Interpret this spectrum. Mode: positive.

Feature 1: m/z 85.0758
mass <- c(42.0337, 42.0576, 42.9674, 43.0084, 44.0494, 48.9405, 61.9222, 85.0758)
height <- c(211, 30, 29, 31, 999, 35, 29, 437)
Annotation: Tentative composition C4H9N2+. (p = 0.76). tR 1198 s. Energy setting: 50.
Assigned peaks: 42.0337 = C2H4N+ | 44.0494 = C2H6N+ | 85.0758 = C4H9N2+ (precursor)

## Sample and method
Mass spectrometer: Thermo Orbitrap Exploris 240
Sample: run type: blank
Title: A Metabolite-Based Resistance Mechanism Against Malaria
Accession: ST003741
